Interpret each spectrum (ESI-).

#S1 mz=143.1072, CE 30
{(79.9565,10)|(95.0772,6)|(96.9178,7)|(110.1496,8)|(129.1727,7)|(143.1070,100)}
Best ion formula, uncertain: C8H15O2-. The spectrum may be mixed. Elutes at 17.4 min.

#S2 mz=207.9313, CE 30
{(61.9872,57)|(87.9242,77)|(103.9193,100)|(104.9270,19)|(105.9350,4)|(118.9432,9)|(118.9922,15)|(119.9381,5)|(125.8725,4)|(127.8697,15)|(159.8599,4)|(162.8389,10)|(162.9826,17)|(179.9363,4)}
Reads as inorganic or metal-containing ion. Elutes at 17.4 min.

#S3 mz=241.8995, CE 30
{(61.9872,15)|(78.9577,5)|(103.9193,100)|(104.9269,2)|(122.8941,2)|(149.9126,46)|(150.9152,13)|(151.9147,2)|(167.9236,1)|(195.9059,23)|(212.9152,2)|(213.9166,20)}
Reads as inorganic or metal-containing ion. Elutes at 17.4 min.

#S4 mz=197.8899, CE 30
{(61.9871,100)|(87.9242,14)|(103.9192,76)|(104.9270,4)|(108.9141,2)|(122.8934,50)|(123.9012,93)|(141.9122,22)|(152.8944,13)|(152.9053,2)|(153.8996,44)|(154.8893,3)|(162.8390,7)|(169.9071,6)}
Reads as inorganic or metal-containing ion. Elutes at 17.4 min.

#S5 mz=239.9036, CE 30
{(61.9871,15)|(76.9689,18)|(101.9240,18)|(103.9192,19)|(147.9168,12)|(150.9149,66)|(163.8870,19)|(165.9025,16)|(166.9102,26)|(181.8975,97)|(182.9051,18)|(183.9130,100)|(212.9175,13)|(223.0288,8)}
Reads as inorganic or metal-containing ion. Elutes at 17.4 min.

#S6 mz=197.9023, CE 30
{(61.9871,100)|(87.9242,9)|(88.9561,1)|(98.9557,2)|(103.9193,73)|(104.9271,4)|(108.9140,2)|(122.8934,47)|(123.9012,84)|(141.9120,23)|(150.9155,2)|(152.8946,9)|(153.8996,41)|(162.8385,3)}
Reads as inorganic or metal-containing ion. The spectrum may be mixed. Elutes at 17.4 min.

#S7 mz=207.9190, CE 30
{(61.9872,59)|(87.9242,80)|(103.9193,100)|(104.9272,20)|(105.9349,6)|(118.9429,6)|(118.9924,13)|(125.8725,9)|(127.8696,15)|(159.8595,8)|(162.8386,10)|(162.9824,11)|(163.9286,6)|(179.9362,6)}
Reads as inorganic or metal-containing ion. The spectrum may be mixed. Elutes at 17.4 min.

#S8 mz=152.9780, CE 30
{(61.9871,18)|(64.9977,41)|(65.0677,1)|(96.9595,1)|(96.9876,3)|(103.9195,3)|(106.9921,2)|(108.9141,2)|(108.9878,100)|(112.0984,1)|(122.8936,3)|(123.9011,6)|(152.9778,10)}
Reads as inorganic or metal-containing ion. Elutes at 17.4 min.

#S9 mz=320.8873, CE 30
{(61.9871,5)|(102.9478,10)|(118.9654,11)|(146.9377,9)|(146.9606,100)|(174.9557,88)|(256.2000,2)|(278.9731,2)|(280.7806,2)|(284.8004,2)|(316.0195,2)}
Reads as inorganic or metal-containing ion. Elutes at 17.4 min.

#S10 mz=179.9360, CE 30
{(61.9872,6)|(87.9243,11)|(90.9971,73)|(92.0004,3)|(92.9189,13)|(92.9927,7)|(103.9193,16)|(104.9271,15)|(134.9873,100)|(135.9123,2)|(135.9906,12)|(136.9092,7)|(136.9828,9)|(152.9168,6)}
Reads as inorganic or metal-containing ion. Elutes at 17.4 min.

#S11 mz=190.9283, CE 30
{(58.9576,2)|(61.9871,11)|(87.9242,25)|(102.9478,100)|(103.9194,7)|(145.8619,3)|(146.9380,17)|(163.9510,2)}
Reads as inorganic or metal-containing ion. Elutes at 17.4 min.

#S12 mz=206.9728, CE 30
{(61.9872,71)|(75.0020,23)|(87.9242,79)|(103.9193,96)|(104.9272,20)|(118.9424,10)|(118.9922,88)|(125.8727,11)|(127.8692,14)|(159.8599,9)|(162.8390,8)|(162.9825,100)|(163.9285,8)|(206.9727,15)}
Reads as inorganic or metal-containing ion. Elutes at 17.4 min.

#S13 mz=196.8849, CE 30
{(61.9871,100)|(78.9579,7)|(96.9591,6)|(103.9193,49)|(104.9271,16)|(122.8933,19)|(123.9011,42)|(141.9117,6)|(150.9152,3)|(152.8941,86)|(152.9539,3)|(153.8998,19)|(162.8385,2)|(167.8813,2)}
Reads as inorganic or metal-containing ion. Elutes at 17.4 min.

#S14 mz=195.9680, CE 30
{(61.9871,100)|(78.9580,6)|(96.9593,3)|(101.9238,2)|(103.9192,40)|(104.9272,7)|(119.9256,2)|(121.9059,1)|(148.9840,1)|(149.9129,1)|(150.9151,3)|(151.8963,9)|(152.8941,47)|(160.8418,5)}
Reads as inorganic or metal-containing ion. The spectrum may be mixed. Elutes at 17.4 min.

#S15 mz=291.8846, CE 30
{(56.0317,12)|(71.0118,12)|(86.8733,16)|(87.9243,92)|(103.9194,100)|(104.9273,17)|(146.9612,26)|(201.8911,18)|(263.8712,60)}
Reads as inorganic or metal-containing ion. Elutes at 17.4 min.

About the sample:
Sample origin: Homo sapiens
Acquired on: Thermo Q Exactive Orbitrap
Preparation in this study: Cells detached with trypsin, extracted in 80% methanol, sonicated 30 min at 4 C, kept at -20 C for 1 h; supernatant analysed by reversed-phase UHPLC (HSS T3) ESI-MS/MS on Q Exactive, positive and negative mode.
Material: cultured cells
Strain: 5637 bladder cancer cell line
Time: 24 h
Method: negative mode, reversed phase
Treatment: normoxia (control)
Title: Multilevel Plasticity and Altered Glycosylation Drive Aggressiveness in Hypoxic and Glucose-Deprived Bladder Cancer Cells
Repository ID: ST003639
